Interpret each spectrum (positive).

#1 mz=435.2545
peaks = [(67.0554, 7), (81.0687, 19, "C6H9+"), (83.0863, 7, "C6H11+"), (93.0720, 11), (95.0459, 7), (95.0854, 21, "C7H11+"), (98.9843, 14, "H4O4P+"), (105.0693, 9, "C8H9+"), (121.0990, 7), (141.0707, 14), (144.0857, 13), (155.0108, 14, "C3H8O5P+"), (161.0617, 8), (161.1312, 16, "C12H17+"), (173.0224, 11), (175.1475, 12, "C13H19+"), (181.0944, 7), (188.1106, 8), (197.0188, 13), (204.1053, 7), (207.1724, 11), (263.2389, 25), (264.2429, 17), (283.1252, 8), (291.1498, 7), (317.2448, 10), (335.1689, 7), (337.2738, 100, "C21H37O3+ loss of H3PO4"), (338.2798, 40), (379.1547, 9), (387.9409, 9), (392.1843, 7), (396.2101, 12), (404.2890, 7), (424.2746, 7), (424.7415, 8)]
Annotation: Likely the lipid LPA 18:2 (C21H39O7P, [M+H]+). Confidence 0.75. Retention time: 9.3 min.

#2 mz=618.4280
peaks = [(81.0705, 6, "C6H9+"), (82.0649, 6, "C5H8N+"), (85.0297, 4), (91.0544, 4), (94.0644, 8, "C6H8N+"), (98.0953, 4, "C6H12N+"), (108.0801, 4), (109.0647, 3), (120.0822, 7), (121.0625, 4), (126.0917, 19, "C7H12NO+"), (127.0957, 3), (138.0905, 57, "C8H12NO+"), (139.0946, 4), (156.1008, 10, "C8H14NO2+"), (163.0388, 4), (175.0728, 3), (189.1623, 3), (216.1016, 3), (315.2292, 5, "C21H31O2+"), (332.1624, 5, "C22H22NO2+"), (333.2453, 3), (341.1004, 6), (402.3383, 3), (420.3446, 7, "C26H46NO3+"), (438.3569, 100, "C26H48NO4+"), (439.3593, 26), (440.3615, 5), (456.3679, 19, "C26H50NO5+"), (457.3696, 6), (587.3495, 3), (600.4086, 25, "C32H58NO9+ loss of H2O"), (601.4125, 16), (616.3181, 5), (616.3566, 4), (618.4326, 4)]
Annotation: Likely the lipid HexCer 26:2;O4 (C32H59NO10, [M+H]+). Confidence 0.78. Retention time: 9.7 min.

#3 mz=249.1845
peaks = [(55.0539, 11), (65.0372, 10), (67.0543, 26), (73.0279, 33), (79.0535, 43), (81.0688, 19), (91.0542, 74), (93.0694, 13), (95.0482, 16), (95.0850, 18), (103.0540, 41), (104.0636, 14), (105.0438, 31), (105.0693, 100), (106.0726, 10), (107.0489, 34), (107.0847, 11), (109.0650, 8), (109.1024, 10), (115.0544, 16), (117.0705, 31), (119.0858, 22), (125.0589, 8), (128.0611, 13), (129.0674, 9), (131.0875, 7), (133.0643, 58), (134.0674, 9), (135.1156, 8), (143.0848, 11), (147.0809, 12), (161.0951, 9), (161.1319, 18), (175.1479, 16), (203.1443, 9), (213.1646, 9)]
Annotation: By mass alone: 161.1319 C12H17+, 119.0858 C9H11+, 117.0705 C9H9+, 109.0650 C7H9O+, 107.0847 C8H11+, 105.0693 C8H9+, 103.0540 C8H7+, 95.0850 C7H11+, 93.0694 C7H9+, 91.0542 C7H7+, 79.0535 C6H7+, 73.0279 C3H5O2+, 67.0543 C5H7+, 55.0539 C4H7+. Possible markers: 91.0542 (benzyl or tropylium). Candidate ion formulas, none certain: C14H26NaO2+ (score 0.12, explains 91%). Retention time: 9.3 min.

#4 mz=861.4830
peaks = [(163.0389, 5, "C9H7O3+"), (191.1778, 3), (413.2303, 90, "C25H33O5+"), (414.2339, 26), (415.2359, 6), (431.2414, 100, "C25H35O6+"), (432.2433, 31), (433.2442, 4), (453.2283, 2), (564.2997, 2), (597.2835, 3), (613.3748, 2)]
Annotation: Tentatively Stachybotrysin B, CC(=O)OC1CCC2(C)C(CCC(C)C23Cc2c(O)cc(CO)c(C=O)c2O3)C1(C)C or a related isomer (C25H34O6, [2M+H]+). Another ion of the same compound would help confirm this. Confidence 0.53. Retention time: 9.5 min.

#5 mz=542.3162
peaks = [(69.0700, 3, "C5H9+"), (112.9692, 3), (121.1028, 3), (133.1035, 3), (149.0203, 5), (190.0495, 8, "C10H8NO3+"), (192.0619, 3), (204.0633, 9), (220.0602, 3, "C11H10NO4+"), (246.1130, 11, "C14H16NO3+"), (247.1196, 7, "C14H17NO3+•"), (292.1003, 3), (293.2094, 7, "C18H29O3+"), (296.1632, 3, "C19H22NO2+"), (301.1414, 7, "C18H21O4+"), (305.2202, 4), (312.1969, 3, "C20H26NO2+"), (326.1775, 4), (428.2453, 5), (436.2787, 3), (440.2428, 33, "C26H34NO5+"), (441.2477, 4), (442.2507, 5), (454.2582, 16, "C27H36NO5+ loss of C4H8O2"), (455.2599, 4), (496.3045, 60, "C30H42NO5+ loss of CH2O2"), (497.3111, 23, "C30H43NO5+•"), (498.3088, 4), (499.3148, 3), (511.2299, 4), (519.2037, 3), (525.6603, 3), (527.2481, 3), (540.3049, 7), (540.3530, 3), (542.3101, 100, "precursor")]
Annotation: Ion formula probably C31H44NO7+. Confidence 0.58. Retention time: 9.1 min.

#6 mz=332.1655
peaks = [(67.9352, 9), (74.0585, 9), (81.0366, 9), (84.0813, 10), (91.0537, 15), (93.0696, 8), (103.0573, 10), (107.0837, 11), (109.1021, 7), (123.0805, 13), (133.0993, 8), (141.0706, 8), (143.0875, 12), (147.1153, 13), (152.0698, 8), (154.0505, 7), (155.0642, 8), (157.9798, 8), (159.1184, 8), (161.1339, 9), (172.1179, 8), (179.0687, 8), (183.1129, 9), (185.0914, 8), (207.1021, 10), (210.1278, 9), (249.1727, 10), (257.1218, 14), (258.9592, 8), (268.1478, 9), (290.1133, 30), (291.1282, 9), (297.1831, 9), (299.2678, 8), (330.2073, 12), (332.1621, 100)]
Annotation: Ion formula probably C20H23NNaO2+. Another ion of the same compound would help confirm this. Retention time: 9.6 min.

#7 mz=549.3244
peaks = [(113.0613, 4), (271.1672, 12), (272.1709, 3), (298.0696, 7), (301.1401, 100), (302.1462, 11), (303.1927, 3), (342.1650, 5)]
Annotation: Candidate ion formulas, none certain: C26H49N2O8S+ (score 0.09, explains 87%). Retention time: 9.1 min.

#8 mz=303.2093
peaks = [(55.0543, 6, "C4H7+"), (57.0706, 6, "C4H9+"), (81.0699, 8, "C6H9+"), (91.0542, 8, "C7H7+"), (95.0722, 6), (95.0865, 8), (97.1000, 8, "C7H13+"), (104.0488, 9, "C7H6N+"), (107.0721, 6), (120.0826, 8), (124.0765, 8, "C7H10NO+"), (130.0651, 6, "C9H8N+"), (131.0626, 12), (132.0678, 26, "C8H8N2+•"), (144.0669, 6), (144.0806, 6, "C10H10N+"), (145.0754, 27, "C9H9N2+"), (146.0816, 16), (147.0908, 43, "C9H11N2+"), (148.0931, 8), (158.0842, 13, "C10H10N2+•"), (159.0912, 22, "C10H11N2+"), (160.0990, 18, "C10H12N2+•"), (161.1057, 9), (173.0720, 8), (174.0750, 5), (174.1124, 8), (189.0665, 6, "C10H9N2O2+"), (190.0736, 9), (191.0806, 26, "C10H11N2O2+"), (192.0854, 9), (204.0890, 11, "C11H12N2O2+•"), (259.2177, 100, "C17H27N2+ loss of CO2"), (260.2208, 30), (284.2937, 9), (303.2055, 89, "precursor")]
Annotation: Ion C18H27N2O2+, likely [M+H]+ of C18H26N2O2; structure open. Confidence 0.81. Retention time: 9.8 min.

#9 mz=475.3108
peaks = [(55.0547, 8, "C4H7+"), (69.0695, 37, "C5H9+"), (83.0847, 16, "C6H11+"), (91.0540, 18, "C7H7+"), (109.0995, 12), (119.0872, 9), (125.1313, 23, "C9H17+"), (133.0992, 17), (134.1040, 9), (136.0178, 10), (149.0625, 8), (157.1033, 11), (159.1164, 9, "C12H15+"), (161.0938, 16), (173.1322, 16, "C13H17+"), (175.1458, 7), (179.1067, 38, "C11H15O2+"), (180.1086, 21), (187.1079, 13), (190.0857, 7), (191.1777, 8, "C14H23+"), (192.0077, 15), (205.1251, 8), (215.1420, 17, "C15H19O+"), (233.1507, 8), (237.0999, 18), (286.2256, 7), (303.2326, 100, "C20H31O2+"), (304.2373, 35), (313.2162, 8, "C21H29O2+"), (331.2275, 9, "C21H31O3+"), (349.2361, 18, "C21H33O4+"), (351.2218, 7), (353.2158, 10), (427.3201, 7), (443.3213, 12)]
Annotation: Ion formula probably C28H43O6+. Confidence 0.60. Retention time: 9.4 min.

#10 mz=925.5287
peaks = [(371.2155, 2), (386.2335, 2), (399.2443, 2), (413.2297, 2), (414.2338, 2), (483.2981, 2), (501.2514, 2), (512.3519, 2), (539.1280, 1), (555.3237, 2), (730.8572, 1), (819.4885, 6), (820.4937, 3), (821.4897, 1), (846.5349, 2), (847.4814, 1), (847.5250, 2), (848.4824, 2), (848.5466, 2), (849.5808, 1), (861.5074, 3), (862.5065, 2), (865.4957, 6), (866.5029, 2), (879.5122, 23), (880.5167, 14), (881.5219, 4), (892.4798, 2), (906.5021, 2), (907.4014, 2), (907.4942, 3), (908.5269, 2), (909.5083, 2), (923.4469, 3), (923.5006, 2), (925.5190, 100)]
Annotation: Losses from the precursor: CH2O2 to 879.5122, C2H4O2 to 865.4957. Retention time: 9.7 min.

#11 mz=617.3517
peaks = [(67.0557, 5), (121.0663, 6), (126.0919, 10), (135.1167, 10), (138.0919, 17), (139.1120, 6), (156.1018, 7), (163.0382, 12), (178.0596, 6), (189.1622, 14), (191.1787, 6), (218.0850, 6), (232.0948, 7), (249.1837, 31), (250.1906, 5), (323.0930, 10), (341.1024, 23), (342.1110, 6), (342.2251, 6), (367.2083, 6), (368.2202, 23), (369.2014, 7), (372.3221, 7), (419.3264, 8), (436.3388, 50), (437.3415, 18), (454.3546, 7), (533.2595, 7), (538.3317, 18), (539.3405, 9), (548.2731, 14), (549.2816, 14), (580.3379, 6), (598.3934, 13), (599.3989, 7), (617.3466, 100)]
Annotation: Losses from the precursor: C5H8 to 549.2816. By mass alone: 139.1120 C9H15O+, 138.0919 C8H12NO+, 135.1167 C10H15+, 126.0919 C7H12NO+. Retention time: 9.4 min.

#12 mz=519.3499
peaks = [(242.0835, 3), (270.0756, 6), (271.1664, 100, "C16H24NaO2+"), (272.1693, 18), (273.1779, 6), (312.1898, 3), (313.1946, 2)]
Annotation: Ion formula probably C32H48NaO4+. Confidence 0.54. Retention time: 9.4 min.

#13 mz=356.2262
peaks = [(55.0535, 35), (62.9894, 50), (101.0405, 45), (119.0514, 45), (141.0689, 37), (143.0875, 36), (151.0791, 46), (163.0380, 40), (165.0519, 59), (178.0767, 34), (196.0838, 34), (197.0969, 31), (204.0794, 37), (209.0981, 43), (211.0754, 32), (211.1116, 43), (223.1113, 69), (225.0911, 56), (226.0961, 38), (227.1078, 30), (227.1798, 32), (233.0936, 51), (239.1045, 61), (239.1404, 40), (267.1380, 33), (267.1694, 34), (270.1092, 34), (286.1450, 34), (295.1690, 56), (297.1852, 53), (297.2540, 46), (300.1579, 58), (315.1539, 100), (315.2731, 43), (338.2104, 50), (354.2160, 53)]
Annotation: Ion formula probably C22H30NO3+. Retention time: 9.6 min.

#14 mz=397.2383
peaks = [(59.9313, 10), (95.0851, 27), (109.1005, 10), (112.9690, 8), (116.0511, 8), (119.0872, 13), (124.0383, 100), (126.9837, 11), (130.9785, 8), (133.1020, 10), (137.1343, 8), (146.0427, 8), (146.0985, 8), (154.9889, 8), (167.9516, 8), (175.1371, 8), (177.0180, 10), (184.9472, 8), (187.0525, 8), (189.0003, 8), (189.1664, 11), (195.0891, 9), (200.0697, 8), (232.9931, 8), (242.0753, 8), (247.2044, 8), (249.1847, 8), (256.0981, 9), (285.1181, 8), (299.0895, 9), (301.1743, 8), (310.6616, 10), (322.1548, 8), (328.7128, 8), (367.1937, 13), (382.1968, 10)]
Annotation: By mass alone: 133.1020 C10H13+, 109.1005 C8H13+, 95.0851 C7H11+. Retention time: 9.3 min.

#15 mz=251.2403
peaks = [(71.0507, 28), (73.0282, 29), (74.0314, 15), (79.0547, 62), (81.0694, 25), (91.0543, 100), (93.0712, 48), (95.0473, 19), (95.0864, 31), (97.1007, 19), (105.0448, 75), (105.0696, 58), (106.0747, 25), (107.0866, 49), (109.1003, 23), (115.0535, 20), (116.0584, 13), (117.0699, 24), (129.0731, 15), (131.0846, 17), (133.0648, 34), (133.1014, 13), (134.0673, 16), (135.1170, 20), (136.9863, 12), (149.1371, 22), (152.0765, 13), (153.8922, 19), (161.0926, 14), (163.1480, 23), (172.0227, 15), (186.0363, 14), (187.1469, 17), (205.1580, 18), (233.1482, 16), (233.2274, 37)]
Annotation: Ion formula probably C17H31O+. Retention time: 9.3 min.

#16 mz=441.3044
peaks = [(81.0702, 14, "C6H9+"), (93.0692, 22, "C7H9+"), (95.0853, 17, "C7H11+"), (105.0712, 11), (107.0853, 12, "C8H11+"), (109.1012, 15, "C8H13+"), (119.0843, 12, "C9H11+"), (123.1165, 11, "C9H15+"), (128.0601, 10), (130.0489, 18), (141.0693, 10, "C11H9+"), (143.0878, 12), (145.1013, 17, "C11H13+"), (157.1002, 15, "C12H13+"), (169.0764, 100), (170.0770, 10), (173.0965, 33, "C12H13O+"), (175.1111, 10, "C12H15O+"), (187.0750, 19, "C12H11O2+"), (187.1105, 14, "C13H15O+"), (189.0882, 11), (191.0674, 10), (191.1060, 15, "C12H15O2+"), (199.1106, 24, "C14H15O+"), (211.1092, 17), (213.1276, 12, "C15H17O+"), (225.1295, 11), (239.1426, 16, "C17H19O+"), (379.2604, 11, "C26H35O2+ loss of C2H6O2"), (381.2785, 39, "C26H37O2+ loss of C2H4O2"), (397.2697, 18), (405.2761, 11, "C28H37O2+ loss of 2 H2O"), (407.2903, 12), (423.2875, 83, "C28H39O3+ loss of H2O"), (424.2893, 22), (441.2994, 44, "precursor")]
Annotation: The ion is C28H41O4+. Confidence 1.00. Retention time: 9.7 min.

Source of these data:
Sample origin: Stachybotrys
MS platform: Xevo G2 Q-Tof
Dataset: Stachybotrys at
